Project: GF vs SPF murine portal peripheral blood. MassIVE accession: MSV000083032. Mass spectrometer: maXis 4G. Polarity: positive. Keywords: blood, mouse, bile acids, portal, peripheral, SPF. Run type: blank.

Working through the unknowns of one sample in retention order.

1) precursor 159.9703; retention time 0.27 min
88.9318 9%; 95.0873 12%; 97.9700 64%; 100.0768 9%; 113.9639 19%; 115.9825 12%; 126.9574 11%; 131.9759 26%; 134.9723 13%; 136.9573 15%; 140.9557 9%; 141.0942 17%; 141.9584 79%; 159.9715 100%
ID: Best ion formula, uncertain: C4H2NO4S+. A better scan would help confirm this.

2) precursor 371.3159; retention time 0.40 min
83.0523 16%; 101.0584 16%; 111.0442 37% = C6H7O2+; 112.0510 8%; 114.1422 13%; 129.0556 100% = C6H9O3+; 130.0601 8%; 147.0674 77%; 195.0156 9%; 239.0509 9%; 241.1806 24% = C14H25O3+; 265.9024 9%; 274.9763 9%; 359.2421 9%
ID: Composition C22H43O4+; not identified further. A better scan would help confirm this. Estimated probability 0.96.

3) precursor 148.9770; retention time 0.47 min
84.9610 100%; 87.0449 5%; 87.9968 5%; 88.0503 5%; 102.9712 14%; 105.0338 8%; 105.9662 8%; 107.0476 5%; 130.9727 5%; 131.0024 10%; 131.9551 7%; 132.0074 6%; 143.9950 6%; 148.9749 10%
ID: Likely iron adduct ion: FeC2H7NO3+. A better scan would help confirm this. Estimated probability 0.94.

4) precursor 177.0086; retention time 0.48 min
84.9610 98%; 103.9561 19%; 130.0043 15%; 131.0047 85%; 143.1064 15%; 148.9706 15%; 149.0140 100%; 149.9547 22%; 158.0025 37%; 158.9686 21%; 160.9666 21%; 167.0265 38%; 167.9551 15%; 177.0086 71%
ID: Likely iron adduct ion: FeC4H11NO3+. A better scan would help confirm this. Estimated probability 0.78.

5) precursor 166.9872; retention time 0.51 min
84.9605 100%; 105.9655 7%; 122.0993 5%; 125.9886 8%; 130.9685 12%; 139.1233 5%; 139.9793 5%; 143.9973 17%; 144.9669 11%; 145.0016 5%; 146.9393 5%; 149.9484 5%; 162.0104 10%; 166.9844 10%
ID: Reads as inorganic or metal-containing ion. Estimated probability 0.65.

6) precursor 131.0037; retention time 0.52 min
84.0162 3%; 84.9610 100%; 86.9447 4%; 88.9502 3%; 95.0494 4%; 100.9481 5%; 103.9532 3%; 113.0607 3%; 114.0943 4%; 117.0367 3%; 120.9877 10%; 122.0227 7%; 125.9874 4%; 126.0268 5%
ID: Reads as inorganic or metal-containing ion. A better scan would help confirm this. Estimated probability 0.78.

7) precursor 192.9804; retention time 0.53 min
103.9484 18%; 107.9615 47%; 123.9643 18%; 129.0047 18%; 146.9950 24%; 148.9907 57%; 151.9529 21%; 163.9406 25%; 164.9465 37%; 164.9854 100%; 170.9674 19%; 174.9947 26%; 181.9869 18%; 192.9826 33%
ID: Reads as inorganic or metal-containing ion. Estimated probability 0.65.

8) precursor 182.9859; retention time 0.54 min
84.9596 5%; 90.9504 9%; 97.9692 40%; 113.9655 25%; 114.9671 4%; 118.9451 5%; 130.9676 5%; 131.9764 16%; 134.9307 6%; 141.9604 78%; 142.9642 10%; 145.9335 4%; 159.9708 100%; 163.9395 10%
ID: Reads as inorganic or metal-containing ion. Estimated probability 0.80.
